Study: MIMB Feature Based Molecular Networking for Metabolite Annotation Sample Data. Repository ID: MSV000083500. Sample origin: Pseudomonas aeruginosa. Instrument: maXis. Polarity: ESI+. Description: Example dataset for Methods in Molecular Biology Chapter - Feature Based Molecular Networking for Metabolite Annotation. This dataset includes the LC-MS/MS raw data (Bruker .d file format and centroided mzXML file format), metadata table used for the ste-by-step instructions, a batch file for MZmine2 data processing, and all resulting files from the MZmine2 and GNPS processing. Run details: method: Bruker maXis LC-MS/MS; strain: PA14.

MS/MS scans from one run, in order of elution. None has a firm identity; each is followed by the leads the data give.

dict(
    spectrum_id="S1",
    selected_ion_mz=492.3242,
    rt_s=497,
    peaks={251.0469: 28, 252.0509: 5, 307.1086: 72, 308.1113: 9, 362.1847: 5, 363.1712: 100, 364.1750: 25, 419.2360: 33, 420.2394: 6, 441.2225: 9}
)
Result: [M+NH4]+ of C28H43O4P; best candidate, uncertain: bis(2,4-ditert-butylphenyl) hydrogen phosphate, CC(C)(C)c1ccc(OP(=O)(O)Oc2ccc(C(C)(C)C)cc2C(C)(C)C)c(C(C)(C)C)c1. (p = 0.61).
Peaks:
  m/z 251.0469 C12H12O4P+
  m/z 307.1086 C16H20O4P+ (loss of C12H27N)
  m/z 363.1712 C20H28O4P+ (loss of C8H19N)
  m/z 419.2360 C24H36O4P+ (loss of C4H11N)
Chance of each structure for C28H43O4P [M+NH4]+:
  bis(2,4-ditert-butylphenyl) hydrogen phosphate, CC(C)(C)c1ccc(OP(=O)(O)Oc2ccc(C(C)(C)C)cc2C(C)(C)C)c(C(C)(C)C)c1: 61%
  bis(2,6-ditert-butylphenyl) hydrogen phosphate, CC(C)(C)c1cccc(C(C)(C)C)c1OP(=O)(O)Oc1c(C(C)(C)C)cccc1C(C)(C)C: 4%
  bis(3,5-ditert-butylphenyl) hydrogen phosphate, CC(C)(C)c1cc(OP(=O)(O)Oc2cc(C(C)(C)C)cc(C(C)(C)C)c2)cc(C(C)(C)C)c1: 3%
  none of these: 32%

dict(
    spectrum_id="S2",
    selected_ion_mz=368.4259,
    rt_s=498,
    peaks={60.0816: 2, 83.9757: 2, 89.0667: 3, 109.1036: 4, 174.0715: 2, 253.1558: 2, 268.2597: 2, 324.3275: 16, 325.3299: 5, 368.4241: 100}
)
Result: Fragments with one fitting formula: 60.0816 C3H10N+.

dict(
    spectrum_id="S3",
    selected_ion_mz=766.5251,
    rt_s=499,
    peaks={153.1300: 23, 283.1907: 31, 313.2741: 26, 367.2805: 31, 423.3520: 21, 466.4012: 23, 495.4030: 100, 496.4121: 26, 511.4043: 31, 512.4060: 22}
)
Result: Unassigned.

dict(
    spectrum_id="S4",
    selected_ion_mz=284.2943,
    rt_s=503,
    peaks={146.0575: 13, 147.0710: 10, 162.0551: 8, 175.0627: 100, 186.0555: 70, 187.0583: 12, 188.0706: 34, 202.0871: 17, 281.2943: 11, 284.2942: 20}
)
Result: Best ion formula, uncertain: C18H38NO+. A better scan would help confirm this. Much of the strong signal is not assigned to this ion.

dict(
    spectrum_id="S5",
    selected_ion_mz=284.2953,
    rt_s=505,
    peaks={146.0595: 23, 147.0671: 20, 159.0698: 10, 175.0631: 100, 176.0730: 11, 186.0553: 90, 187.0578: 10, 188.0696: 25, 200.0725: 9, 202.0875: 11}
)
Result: Best ion formula, uncertain: C18H38NO+. A better scan would help confirm this. Much of the strong signal is not assigned to this ion.

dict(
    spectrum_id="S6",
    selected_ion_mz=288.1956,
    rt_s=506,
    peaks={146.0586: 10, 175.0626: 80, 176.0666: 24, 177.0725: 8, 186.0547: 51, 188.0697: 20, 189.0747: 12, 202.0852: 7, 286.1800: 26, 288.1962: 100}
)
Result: The ion is C18H26NO2+. A better scan would help confirm this.

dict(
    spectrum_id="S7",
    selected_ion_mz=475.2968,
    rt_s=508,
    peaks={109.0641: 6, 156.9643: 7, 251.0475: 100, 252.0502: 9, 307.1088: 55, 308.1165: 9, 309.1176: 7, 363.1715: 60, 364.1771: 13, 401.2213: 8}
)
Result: [M+H]+ of C28H43O4P; best candidate, uncertain: bis(2,4-ditert-butylphenyl) hydrogen phosphate, CC(C)(C)c1ccc(OP(=O)(O)Oc2ccc(C(C)(C)C)cc2C(C)(C)C)c(C(C)(C)C)c1. Class: Organic phosphoric acids and derivatives. A better scan would help confirm this. (p = 0.65).
Peaks:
  m/z 109.0641 C7H9O+
  m/z 251.0475 C12H12O4P+
  m/z 307.1088 C16H20O4P+ (loss of C12H24)
  m/z 363.1715 C20H28O4P+ (loss of C8H16)
Chance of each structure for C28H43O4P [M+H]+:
  bis(2,4-ditert-butylphenyl) hydrogen phosphate, CC(C)(C)c1ccc(OP(=O)(O)Oc2ccc(C(C)(C)C)cc2C(C)(C)C)c(C(C)(C)C)c1: 65%
  none of these: 35%

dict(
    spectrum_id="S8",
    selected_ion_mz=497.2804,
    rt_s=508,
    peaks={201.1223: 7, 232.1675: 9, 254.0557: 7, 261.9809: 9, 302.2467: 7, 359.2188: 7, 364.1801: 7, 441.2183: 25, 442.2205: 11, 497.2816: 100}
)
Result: The ion is C28H43NaO4P+. This ion alone may not settle the call.

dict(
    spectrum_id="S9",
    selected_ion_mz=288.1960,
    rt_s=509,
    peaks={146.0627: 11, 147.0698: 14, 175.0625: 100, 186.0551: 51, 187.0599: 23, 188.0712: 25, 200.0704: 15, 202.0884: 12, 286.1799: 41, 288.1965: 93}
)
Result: The ion is C18H26NO2+. A better scan would help confirm this.

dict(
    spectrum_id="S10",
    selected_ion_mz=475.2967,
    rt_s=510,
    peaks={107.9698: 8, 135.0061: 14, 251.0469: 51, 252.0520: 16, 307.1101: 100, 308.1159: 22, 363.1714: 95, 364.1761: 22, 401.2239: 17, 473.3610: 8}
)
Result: [M+H]+ of C28H43O4P; best candidate, uncertain: bis(2,4-ditert-butylphenyl) hydrogen phosphate, CC(C)(C)c1ccc(OP(=O)(O)Oc2ccc(C(C)(C)C)cc2C(C)(C)C)c(C(C)(C)C)c1. Class: Organic phosphoric acids and derivatives. (p = 0.66).
Peaks:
  m/z 251.0469 C12H12O4P+
  m/z 307.1101 C16H20O4P+ (loss of C12H24)
  m/z 363.1714 C20H28O4P+ (loss of C8H16)
  m/z 401.2239 C24H34O3P+ (loss of C4H10O)
Chance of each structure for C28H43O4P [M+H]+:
  bis(2,4-ditert-butylphenyl) hydrogen phosphate, CC(C)(C)c1ccc(OP(=O)(O)Oc2ccc(C(C)(C)C)cc2C(C)(C)C)c(C(C)(C)C)c1: 66%
  none of these: 34%

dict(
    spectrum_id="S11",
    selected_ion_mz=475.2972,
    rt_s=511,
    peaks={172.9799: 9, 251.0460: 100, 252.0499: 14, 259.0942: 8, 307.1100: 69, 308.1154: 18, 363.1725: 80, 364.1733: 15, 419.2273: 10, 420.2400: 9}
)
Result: Best ion formula, uncertain: C28H44O4P+. A better scan would help confirm this. (p = 0.79).
Peaks:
  m/z 251.0460 C12H12O4P+
  m/z 307.1100 C16H20O4P+ (loss of C12H24)
  m/z 363.1725 C20H28O4P+ (loss of C8H16)
Chance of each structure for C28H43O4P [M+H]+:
  CC(C)(C)CC(C)(C)c1ccc(OP(=O)(O)Oc2ccc(C(C)(C)CC(C)(C)C)cc2)cc1: 22%
  bis(2,4-ditert-butylphenyl) hydrogen phosphate, CC(C)(C)c1ccc(OP(=O)(O)Oc2ccc(C(C)(C)C)cc2C(C)(C)C)c(C(C)(C)C)c1: 5%
  bis(4-tert-butylphenyl) 2-ethylhexyl phosphate, CCCCC(CC)COP(=O)(Oc1ccc(C(C)(C)C)cc1)Oc1ccc(C(C)(C)C)cc1: 3%
  none of these: 70%

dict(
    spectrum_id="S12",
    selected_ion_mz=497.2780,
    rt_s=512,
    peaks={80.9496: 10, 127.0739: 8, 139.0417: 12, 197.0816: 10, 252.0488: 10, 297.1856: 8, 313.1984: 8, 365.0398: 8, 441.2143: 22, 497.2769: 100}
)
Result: The ion is C28H43NaO4P+. This ion alone may not settle the call.

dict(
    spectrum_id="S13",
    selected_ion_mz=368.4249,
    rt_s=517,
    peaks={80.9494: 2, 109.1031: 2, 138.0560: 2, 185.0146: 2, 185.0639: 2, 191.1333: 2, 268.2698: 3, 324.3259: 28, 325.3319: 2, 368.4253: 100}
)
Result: Best ion formula, uncertain: C25H54N+.

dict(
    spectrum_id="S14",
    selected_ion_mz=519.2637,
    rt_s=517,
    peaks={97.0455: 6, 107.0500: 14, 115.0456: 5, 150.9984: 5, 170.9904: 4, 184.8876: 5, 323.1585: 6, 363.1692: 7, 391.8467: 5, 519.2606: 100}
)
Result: Fragments with one fitting formula: 107.0500 C7H7O+.

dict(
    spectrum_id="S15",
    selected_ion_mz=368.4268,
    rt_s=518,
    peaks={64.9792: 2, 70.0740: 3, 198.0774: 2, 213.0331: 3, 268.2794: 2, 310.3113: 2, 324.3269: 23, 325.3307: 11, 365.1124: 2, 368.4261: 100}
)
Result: No annotation.

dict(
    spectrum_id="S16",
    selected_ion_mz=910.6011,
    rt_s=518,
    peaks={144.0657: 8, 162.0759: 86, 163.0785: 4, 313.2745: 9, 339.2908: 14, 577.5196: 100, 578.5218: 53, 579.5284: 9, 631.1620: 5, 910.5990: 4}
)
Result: Best ion formula, uncertain: C46H89NO14P+. (p = 0.58).
Peaks:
  m/z 144.0657 C6H10NO3+
  m/z 162.0759 C6H12NO4+
  m/z 313.2745 C19H37O3+
  m/z 339.2908 C21H39O3+
  m/z 577.5196 C37H69O4+
  m/z 910.5990 C46H89NO14P+ (precursor)

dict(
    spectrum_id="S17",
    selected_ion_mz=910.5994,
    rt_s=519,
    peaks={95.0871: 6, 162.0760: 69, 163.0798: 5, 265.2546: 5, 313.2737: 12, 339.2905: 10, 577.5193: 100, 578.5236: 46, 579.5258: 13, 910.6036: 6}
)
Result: Best ion formula, uncertain: C46H89NO14P+. (p = 0.58).
Peaks:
  m/z 162.0760 C6H12NO4+
  m/z 265.2546 C18H33O+
  m/z 313.2737 C19H37O3+
  m/z 339.2905 C21H39O3+
  m/z 577.5193 C37H69O4+
  m/z 910.6036 C46H89NO14P+ (precursor)

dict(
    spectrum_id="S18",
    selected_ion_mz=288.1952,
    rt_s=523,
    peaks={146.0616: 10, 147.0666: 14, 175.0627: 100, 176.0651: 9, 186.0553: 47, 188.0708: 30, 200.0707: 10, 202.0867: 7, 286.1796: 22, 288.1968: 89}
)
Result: The ion is C18H26NO2+. A better scan would help confirm this. (p = 0.94).
Peaks:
  m/z 175.0627 C10H9NO2+•
  m/z 188.0708 C11H10NO2+ (loss of C7H16)
  m/z 202.0867 C12H12NO2+ (loss of C6H14)
  m/z 288.1968 C18H26NO2+ (precursor)

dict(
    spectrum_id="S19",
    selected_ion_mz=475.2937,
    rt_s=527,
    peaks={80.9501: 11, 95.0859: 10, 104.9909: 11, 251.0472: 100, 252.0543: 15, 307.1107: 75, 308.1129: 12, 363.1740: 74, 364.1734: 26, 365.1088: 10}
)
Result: Best ion formula, uncertain: C28H44O4P+. A better scan would help confirm this. (p = 0.80).
Peaks:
  m/z 95.0859 C7H11+
  m/z 251.0472 C12H12O4P+
  m/z 252.0543 C12H13O4P+•
  m/z 307.1107 C16H20O4P+ (loss of C12H24)
  m/z 363.1740 C20H28O4P+ (loss of C8H16)
Chance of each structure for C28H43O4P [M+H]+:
  bis(4-tert-butylphenyl) 2-ethylhexyl phosphate, CCCCC(CC)COP(=O)(Oc1ccc(C(C)(C)C)cc1)Oc1ccc(C(C)(C)C)cc1: 15%
  CC(C)(C)CC(C)(C)c1ccc(OP(=O)(O)Oc2ccc(C(C)(C)CC(C)(C)C)cc2)cc1: 12%
  bis(2,4-ditert-butylphenyl) hydrogen phosphate, CC(C)(C)c1ccc(OP(=O)(O)Oc2ccc(C(C)(C)C)cc2C(C)(C)C)c(C(C)(C)C)c1: 4%
  bis(4-octylphenyl) hydrogen phosphate, CCCCCCCCc1ccc(OP(=O)(O)Oc2ccc(CCCCCCCC)cc2)cc1: 3%
  2-hexyldecyl diphenyl phosphate, CCCCCCCCC(CCCCCC)COP(=O)(Oc1ccccc1)Oc1ccccc1: 3%
  none of these: 63%

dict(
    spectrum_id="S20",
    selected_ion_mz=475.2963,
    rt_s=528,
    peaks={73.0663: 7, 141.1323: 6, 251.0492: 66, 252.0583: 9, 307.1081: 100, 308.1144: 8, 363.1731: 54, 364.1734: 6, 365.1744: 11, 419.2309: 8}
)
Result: Best ion formula, uncertain: C28H44O4P+. A better scan would help confirm this. (p = 0.81).
Peaks:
  m/z 307.1081 C16H20O4P+ (loss of C12H24)
  m/z 363.1731 C20H28O4P+ (loss of C8H16)
Chance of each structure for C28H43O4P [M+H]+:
  bis(4-tert-butylphenyl) 2-ethylhexyl phosphate, CCCCC(CC)COP(=O)(Oc1ccc(C(C)(C)C)cc1)Oc1ccc(C(C)(C)C)cc1: 15%
  CC(C)(C)CC(C)(C)c1ccc(OP(=O)(O)Oc2ccc(C(C)(C)CC(C)(C)C)cc2)cc1: 12%
  bis(2,4-ditert-butylphenyl) hydrogen phosphate, CC(C)(C)c1ccc(OP(=O)(O)Oc2ccc(C(C)(C)C)cc2C(C)(C)C)c(C(C)(C)C)c1: 4%
  bis(4-octylphenyl) hydrogen phosphate, CCCCCCCCc1ccc(OP(=O)(O)Oc2ccc(CCCCCCCC)cc2)cc1: 3%
  2-hexyldecyl diphenyl phosphate, CCCCCCCCC(CCCCCC)COP(=O)(Oc1ccccc1)Oc1ccccc1: 3%
  none of these: 63%

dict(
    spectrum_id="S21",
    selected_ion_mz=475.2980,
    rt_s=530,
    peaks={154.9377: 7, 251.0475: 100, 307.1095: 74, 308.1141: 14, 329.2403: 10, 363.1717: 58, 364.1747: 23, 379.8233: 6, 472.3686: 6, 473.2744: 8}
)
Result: Best ion formula, uncertain: C28H44O4P+. A better scan would help confirm this. (p = 0.81).
Peaks:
  m/z 251.0475 C12H12O4P+
  m/z 307.1095 C16H20O4P+ (loss of C12H24)
  m/z 363.1717 C20H28O4P+ (loss of C8H16)
Chance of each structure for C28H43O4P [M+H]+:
  bis(4-tert-butylphenyl) 2-ethylhexyl phosphate, CCCCC(CC)COP(=O)(Oc1ccc(C(C)(C)C)cc1)Oc1ccc(C(C)(C)C)cc1: 15%
  CC(C)(C)CC(C)(C)c1ccc(OP(=O)(O)Oc2ccc(C(C)(C)CC(C)(C)C)cc2)cc1: 12%
  bis(2,4-ditert-butylphenyl) hydrogen phosphate, CC(C)(C)c1ccc(OP(=O)(O)Oc2ccc(C(C)(C)C)cc2C(C)(C)C)c(C(C)(C)C)c1: 4%
  bis(4-octylphenyl) hydrogen phosphate, CCCCCCCCc1ccc(OP(=O)(O)Oc2ccc(CCCCCCCC)cc2)cc1: 3%
  2-hexyldecyl diphenyl phosphate, CCCCCCCCC(CCCCCC)COP(=O)(Oc1ccccc1)Oc1ccccc1: 3%
  none of these: 63%

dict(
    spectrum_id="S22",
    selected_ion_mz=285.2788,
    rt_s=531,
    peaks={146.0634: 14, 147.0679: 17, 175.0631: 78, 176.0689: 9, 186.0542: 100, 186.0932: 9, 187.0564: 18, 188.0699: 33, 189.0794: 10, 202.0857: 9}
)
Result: Best ion formula, uncertain: C18H37O2+. Much of the strong signal is not assigned to this ion.

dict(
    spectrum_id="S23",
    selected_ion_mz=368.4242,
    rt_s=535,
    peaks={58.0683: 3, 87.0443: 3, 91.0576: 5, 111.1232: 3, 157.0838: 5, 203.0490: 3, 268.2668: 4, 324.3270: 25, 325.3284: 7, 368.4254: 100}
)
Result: Best ion formula, uncertain: C25H54N+.

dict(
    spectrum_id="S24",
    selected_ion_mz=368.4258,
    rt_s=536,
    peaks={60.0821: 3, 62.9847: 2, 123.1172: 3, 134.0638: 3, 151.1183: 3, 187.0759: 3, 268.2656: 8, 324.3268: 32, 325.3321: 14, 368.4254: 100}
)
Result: Fragments with one fitting formula: 123.1172 C9H15+, 60.0821 C3H10N+.

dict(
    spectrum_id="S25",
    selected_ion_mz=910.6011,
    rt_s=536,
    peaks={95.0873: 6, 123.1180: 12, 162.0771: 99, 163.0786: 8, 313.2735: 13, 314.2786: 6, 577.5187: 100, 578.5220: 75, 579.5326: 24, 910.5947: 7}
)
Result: Best ion formula, uncertain: C46H89NO14P+. (p = 0.58).
Peaks:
  m/z 123.1180 C9H15+
  m/z 162.0771 C6H12NO4+
  m/z 313.2735 C19H37O3+
  m/z 577.5187 C37H69O4+
  m/z 579.5326 C37H71O4+
  m/z 910.5947 C46H89NO14P+ (precursor)

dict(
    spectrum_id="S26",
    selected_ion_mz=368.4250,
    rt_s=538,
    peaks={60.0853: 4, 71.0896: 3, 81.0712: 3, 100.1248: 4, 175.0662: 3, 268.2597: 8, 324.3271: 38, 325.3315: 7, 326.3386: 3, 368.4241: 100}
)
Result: Best ion formula, uncertain: C25H54N+.

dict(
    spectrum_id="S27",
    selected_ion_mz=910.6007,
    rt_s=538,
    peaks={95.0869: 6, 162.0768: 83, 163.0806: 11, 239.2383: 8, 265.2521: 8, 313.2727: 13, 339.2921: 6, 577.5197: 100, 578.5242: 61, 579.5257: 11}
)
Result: Best ion formula, uncertain: C46H89NO14P+. (p = 0.58).
Peaks:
  m/z 95.0869 C7H11+
  m/z 162.0768 C6H12NO4+
  m/z 239.2383 C16H31O+
  m/z 265.2521 C18H33O+
  m/z 313.2727 C19H37O3+
  m/z 577.5197 C37H69O4+
  m/z 578.5242 C33H73NO4P+

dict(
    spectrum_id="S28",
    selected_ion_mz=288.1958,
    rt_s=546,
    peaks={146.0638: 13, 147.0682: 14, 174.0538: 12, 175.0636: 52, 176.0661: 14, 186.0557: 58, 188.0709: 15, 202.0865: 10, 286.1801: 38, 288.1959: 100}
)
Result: The ion is C18H26NO2+.

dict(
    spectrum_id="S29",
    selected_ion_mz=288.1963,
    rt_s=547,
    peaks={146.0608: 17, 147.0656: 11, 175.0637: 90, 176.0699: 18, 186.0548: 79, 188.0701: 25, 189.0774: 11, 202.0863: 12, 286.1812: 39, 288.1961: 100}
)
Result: The ion is C18H26NO2+.

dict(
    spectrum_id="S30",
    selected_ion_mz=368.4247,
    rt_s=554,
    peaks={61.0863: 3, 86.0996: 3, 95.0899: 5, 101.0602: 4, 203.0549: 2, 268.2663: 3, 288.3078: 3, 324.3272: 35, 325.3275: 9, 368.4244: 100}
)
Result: Best ion formula, uncertain: C25H54N+.

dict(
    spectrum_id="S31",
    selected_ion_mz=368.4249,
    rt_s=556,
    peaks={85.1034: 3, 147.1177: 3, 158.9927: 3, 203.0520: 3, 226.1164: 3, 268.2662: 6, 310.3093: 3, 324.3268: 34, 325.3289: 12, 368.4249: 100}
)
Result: Best ion formula, uncertain: C25H54N+.

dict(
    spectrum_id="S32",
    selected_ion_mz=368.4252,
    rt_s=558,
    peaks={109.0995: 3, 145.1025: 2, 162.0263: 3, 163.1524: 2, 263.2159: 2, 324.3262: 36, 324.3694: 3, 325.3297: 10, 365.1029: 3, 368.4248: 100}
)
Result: Fragments with one fitting formula: 145.1025 C11H13+.

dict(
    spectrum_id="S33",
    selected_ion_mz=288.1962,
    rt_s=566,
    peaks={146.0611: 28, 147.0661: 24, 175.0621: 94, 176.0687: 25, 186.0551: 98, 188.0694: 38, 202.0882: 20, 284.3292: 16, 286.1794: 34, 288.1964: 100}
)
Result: The ion is C18H26NO2+. A better scan would help confirm this.

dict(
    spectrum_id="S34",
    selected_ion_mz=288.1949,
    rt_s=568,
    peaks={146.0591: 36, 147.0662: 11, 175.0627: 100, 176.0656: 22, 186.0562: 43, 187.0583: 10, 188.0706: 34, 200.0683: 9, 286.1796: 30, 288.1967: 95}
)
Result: The ion is C18H26NO2+. A better scan would help confirm this.
